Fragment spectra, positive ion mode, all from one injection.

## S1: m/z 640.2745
116.0695 <21>(C5H10NO2+) 120.0789 <100>(C8H10N+) 128.0687 <9>(C6H10NO2+) 136.0736 <13>(C8H10NO+) 144.0803 <18>(C10H10N+) 146.0269 <8> 157.0744 <8>(C10H9N2+) 159.0915 <33>(C10H11N2+) 170.0832 <13> 175.0867 <21>(C10H11N2O+) 177.1121 <15> 190.0312 <9> 215.1374 <14>(C10H19N2O3+) 221.1371 <10> 229.1543 <32> 231.1088 <11> 235.1420 <10>(C13H19N2O2+) 244.1261 <11>(C10H18N3O4+) 245.1121 <17> 258.1248 <8> 259.1052 <25>(C14H15N2O3+) 263.1400 <8>(C19H19O+) 276.1340 <57> 277.1395 <8> 295.0561 <10> 306.1589 <23>(C19H20N3O+) 314.1640 <8> 334.1553 <28> 337.1536 <14> 350.1529 <12> 365.1490 <45> 423.1982 <14> 552.2225 <8>(C31H30N5O5+ loss of C4H8O2) 574.0867 <8> 603.4537 <9> 640.2806 <16>
Result: Tentative composition C35H38N5O7+. Retention time: 7.1 min.

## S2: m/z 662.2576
110.0719 <17> 116.0691 <44>(C5H10NO2+) 118.0839 <23> 120.0782 <43> 129.1019 <42>(C6H13N2O+) 132.1001 <18>(C6H14NO2+) 159.0738 <19> 175.1476 <17>(C13H19+) 183.1505 <37> 185.1654 <20> 196.1317 <25>(C11H18NO2+) 211.1400 <23> 213.1585 <25> 215.1363 <22> 217.1493 <19> 229.1538 <100> 230.1133 <39> 243.1302 <19> 244.1290 <41> 259.1123 <17> 270.1046 <21> 314.1705 <23> 326.2426 <48> 328.2217 <54> 368.1858 <17> 369.2138 <56> 370.2183 <29> 439.3270 <23> 501.3014 <19> 540.3782 <20> 554.0074 <20> 561.2394 <18> 607.3927 <22> 608.4010 <19> 650.7366 <18> 662.2595 <81>(precursor)
Result: Tentative composition C35H37N5NaO7+. This ion alone may not settle the call. Retention time: 7.1 min.

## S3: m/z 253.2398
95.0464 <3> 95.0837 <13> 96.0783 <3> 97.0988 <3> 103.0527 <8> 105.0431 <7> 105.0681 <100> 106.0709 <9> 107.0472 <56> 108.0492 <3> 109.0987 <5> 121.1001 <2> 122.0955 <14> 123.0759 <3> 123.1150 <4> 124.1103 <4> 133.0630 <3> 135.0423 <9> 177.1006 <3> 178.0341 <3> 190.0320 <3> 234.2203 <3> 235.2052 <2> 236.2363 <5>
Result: Candidate ion formulas, none certain: C14H29N4+ (score 0.11, explains 71%). Retention time: 7.0 min.

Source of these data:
Organism or sample type: Xenorhabdus
MS platform: impact
Preparation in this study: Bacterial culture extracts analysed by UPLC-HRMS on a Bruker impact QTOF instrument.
Data set: Xenorhabdus Photorhabdus GoetheUni
Keywords: Xenorhabdus, Photorhabus
Accession: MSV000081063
